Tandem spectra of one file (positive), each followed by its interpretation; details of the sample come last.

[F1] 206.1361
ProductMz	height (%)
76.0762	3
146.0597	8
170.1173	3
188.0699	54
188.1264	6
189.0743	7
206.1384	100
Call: Ion formula probably C9H20NO4+. Eluted at 1.2 min.

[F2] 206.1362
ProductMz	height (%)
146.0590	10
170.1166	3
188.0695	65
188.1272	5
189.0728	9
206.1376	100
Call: Ion formula probably C9H20NO4+. Eluted at 1.2 min.

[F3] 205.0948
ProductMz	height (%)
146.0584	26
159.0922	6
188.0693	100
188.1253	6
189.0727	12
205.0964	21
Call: [M+H]+ of C11H12N2O2, probably Tryptophan, NC(Cc1c[nH]c2ccccc12)C(=O)O. Likely class: Indoles and derivatives. Estimated probability 0.84. Eluted at 1.3 min.
Candidates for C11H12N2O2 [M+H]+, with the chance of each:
Tryptophan, NC(Cc1c[nH]c2ccccc12)C(=O)O 84%
not listed 16%
Assigned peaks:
146.0584 = C9H8NO+ (loss of C2H5NO)
159.0922 = C10H11N2+ tryptophan immonium
188.0693 = C11H10NO2+ (loss of NH3)
205.0964 = C11H13N2O2+ precursor

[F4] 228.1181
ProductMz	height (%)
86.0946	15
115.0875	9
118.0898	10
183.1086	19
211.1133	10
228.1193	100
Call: Ion formula probably C9H19NNaO4+. This ion alone may not settle the call. Eluted at 1.4 min.

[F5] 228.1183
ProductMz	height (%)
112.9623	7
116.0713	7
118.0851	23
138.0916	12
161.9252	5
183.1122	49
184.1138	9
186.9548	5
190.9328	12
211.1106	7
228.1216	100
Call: Ion formula probably C9H19NNaO4+. This ion alone may not settle the call. Eluted at 1.4 min.

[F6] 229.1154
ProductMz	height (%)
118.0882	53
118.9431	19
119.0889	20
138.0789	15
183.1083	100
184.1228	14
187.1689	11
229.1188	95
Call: Composition C10H17N2O4+; not identified further. A better scan would help confirm this. Eluted at 1.4 min.

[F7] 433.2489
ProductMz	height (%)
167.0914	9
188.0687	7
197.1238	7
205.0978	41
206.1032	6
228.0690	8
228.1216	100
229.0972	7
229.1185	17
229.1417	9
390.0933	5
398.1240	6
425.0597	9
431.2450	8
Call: [2M+Na]+ of C9H19NO4, probably Dexpanthenol, CC(C)(CO)C(O)C(=O)NCCCO. This ion alone may not settle the call. Estimated probability 0.80. Eluted at 1.4 min.
Assigned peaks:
167.0914 = C6H15O5+
197.1238 = C8H18N2NaO2+
228.0690 = C6H14NO8+

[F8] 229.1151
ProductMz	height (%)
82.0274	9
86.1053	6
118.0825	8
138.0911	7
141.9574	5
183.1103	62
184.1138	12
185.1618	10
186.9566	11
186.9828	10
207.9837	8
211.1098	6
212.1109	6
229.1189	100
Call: Composition C10H17N2O4+; not identified further. A better scan would help confirm this. Eluted at 1.4 min.

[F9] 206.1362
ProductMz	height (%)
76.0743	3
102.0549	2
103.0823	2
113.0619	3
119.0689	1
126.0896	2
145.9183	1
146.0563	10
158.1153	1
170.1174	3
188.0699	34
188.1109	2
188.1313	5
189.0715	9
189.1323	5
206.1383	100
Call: Ion formula probably C9H20NO4+. A better scan would help confirm this. Eluted at 1.5 min.

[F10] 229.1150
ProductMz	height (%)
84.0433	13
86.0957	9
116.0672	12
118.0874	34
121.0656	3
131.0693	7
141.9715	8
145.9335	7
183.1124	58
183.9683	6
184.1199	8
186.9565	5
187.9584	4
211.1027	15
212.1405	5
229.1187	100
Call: Ion C10H17N2O4+, likely [M+H]+ of C10H16N2O4; structure open. Estimated probability 0.84. Eluted at 1.5 min.
Candidates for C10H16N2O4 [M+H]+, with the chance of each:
Pyroglutamylvaline, CC(C)C(NC(=O)C1CCC(=O)N1)C(=O)O 25%
not listed 75%
Assigned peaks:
84.0433 = C4H6NO+ (loss of C6H11NO3)
86.0957 = C5H12N+ (loss of C5H5NO4)
118.0874 = C5H12NO2+ (loss of C5H5NO2)
121.0656 = C8H9O+ (loss of C2H8N2O3)
131.0693 = C6H11O3+ (loss of C4H6N2O)
183.1124 = C9H15N2O2+ (loss of CH2O2)
229.1187 = C10H17N2O4+ precursor

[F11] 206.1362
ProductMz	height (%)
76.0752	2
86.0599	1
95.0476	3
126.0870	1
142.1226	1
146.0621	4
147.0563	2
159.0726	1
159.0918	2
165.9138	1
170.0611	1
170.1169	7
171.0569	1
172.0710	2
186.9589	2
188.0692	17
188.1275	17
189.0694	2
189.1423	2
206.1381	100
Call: [M+H]+ of C9H19NO4, probably Dexpanthenol, CC(C)(CO)C(O)C(=O)NCCCO. Eluted at 1.5 min.

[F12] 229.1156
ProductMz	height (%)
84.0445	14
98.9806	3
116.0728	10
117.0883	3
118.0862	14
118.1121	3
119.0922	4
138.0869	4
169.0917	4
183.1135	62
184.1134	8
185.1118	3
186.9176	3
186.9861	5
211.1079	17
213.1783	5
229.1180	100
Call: Ion C10H17N2O4+, likely [M+H]+ of C10H16N2O4; structure open. A better scan would help confirm this. Estimated probability 0.84. Eluted at 1.5 min.
Candidates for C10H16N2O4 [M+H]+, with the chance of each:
Pyroglutamylvaline, CC(C)C(NC(=O)C1CCC(=O)N1)C(=O)O 26%
3-(3,6-dioxo-5-propan-2-ylpiperazin-2-yl)propanoic acid, CC(C)C1NC(=O)C(CCC(=O)O)NC1=O 9%
not listed 65%
Assigned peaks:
84.0445 = C4H6NO+ (loss of C6H11NO3)
118.0862 = C5H12NO2+ (loss of C5H5NO2)
183.1135 = C9H15N2O2+ (loss of CH2O2)
211.1079 = C10H15N2O3+ (loss of H2O)
229.1180 = C10H17N2O4+ precursor

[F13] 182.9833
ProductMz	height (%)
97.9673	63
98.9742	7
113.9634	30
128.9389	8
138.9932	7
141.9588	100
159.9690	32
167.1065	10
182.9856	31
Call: Reads as inorganic or metal-containing ion. Estimated probability 0.80. Eluted at 1.6 min.

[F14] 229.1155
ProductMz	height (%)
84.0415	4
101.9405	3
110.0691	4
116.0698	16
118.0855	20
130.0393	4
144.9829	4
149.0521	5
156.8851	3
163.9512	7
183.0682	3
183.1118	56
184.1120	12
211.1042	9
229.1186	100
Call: Ion C10H17N2O4+, likely [M+H]+ of C10H16N2O4; structure open. A better scan would help confirm this. Estimated probability 0.76. Eluted at 1.6 min.
Candidates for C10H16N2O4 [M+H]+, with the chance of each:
Pyroglutamylvaline, CC(C)C(NC(=O)C1CCC(=O)N1)C(=O)O 22%
not listed 78%
Assigned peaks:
116.0698 = C5H10NO2+ (loss of C5H7NO2)
118.0855 = C5H12NO2+ (loss of C5H5NO2)
183.1118 = C9H15N2O2+ (loss of CH2O2)
229.1186 = C10H17N2O4+ precursor

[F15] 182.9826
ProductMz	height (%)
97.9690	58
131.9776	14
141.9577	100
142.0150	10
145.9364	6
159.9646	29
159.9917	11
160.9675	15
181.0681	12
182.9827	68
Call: Reads as inorganic or metal-containing ion. Estimated probability 0.80. Eluted at 1.6 min.

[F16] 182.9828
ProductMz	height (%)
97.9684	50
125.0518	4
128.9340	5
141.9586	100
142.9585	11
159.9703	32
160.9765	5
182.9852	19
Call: Reads as inorganic or metal-containing ion. Estimated probability 0.80. Eluted at 1.6 min.

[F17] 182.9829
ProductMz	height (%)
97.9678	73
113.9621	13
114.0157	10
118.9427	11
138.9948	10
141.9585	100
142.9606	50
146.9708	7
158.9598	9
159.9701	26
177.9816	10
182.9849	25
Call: Reads as inorganic or metal-containing ion. Estimated probability 0.80. Eluted at 1.7 min.

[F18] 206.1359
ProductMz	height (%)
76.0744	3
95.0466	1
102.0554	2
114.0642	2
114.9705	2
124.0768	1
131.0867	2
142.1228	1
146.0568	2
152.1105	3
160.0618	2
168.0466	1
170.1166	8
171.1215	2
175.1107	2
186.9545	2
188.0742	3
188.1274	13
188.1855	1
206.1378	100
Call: [M+H]+ of C9H19NO4, probably Dexpanthenol, CC(C)(CO)C(O)C(=O)NCCCO. A better scan would help confirm this. Estimated probability 0.84. Eluted at 1.7 min.
Candidates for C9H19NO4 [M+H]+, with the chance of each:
Dexpanthenol, CC(C)(CO)C(O)C(=O)NCCCO 84%
not listed 16%
Assigned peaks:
76.0744 = C3H10NO+ (loss of C6H10O3)
102.0554 = C4H8NO2+ from *C(=O)NCCCO
124.0768 = C7H10NO+ (loss of C2H10O3)
142.1228 = C8H16NO+ (loss of CH2O2 + H2O)
170.1166 = C9H16NO2+ (loss of 2 H2O)
188.1274 = C9H18NO3+ (loss of H2O)
206.1378 = C9H20NO4+ precursor

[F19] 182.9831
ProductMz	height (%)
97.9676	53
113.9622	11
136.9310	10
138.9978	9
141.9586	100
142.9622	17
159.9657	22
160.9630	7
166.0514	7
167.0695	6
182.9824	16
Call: Reads as inorganic or metal-containing ion. Estimated probability 0.80. Eluted at 1.7 min.

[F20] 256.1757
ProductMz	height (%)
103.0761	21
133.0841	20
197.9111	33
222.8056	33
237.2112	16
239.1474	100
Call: [M+NH4]+ of C10H22O6, probably pentaethylene glycol, OCCOCCOCCOCCOCCO. A better scan would help confirm this. Estimated probability 0.79. Eluted at 1.7 min.
Candidates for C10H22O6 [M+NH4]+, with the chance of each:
pentaethylene glycol, OCCOCCOCCOCCOCCO 79%
not listed 21%
Assigned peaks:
103.0761 = C5H11O2+ (loss of C5H15NO4)
133.0841 = C6H13O3+ from *CCOCCOCCO
239.1474 = C10H23O6+ (loss of NH3)

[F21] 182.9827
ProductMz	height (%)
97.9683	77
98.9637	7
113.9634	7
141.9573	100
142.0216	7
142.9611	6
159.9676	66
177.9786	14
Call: Reads as inorganic or metal-containing ion. Estimated probability 0.80. Eluted at 1.7 min.

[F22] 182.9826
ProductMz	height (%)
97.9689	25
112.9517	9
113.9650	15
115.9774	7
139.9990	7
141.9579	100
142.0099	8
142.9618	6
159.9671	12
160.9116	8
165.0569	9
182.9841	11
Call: Reads as inorganic or metal-containing ion. A better scan would help confirm this. Estimated probability 0.73. Eluted at 1.7 min.

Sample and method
Species: Homo sapiens
Mass spectrometer: maXis
Preparation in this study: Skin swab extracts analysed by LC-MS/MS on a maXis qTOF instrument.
Material: skin swab extract
Dataset: skin swabs
Keywords: skin swabs, lesions
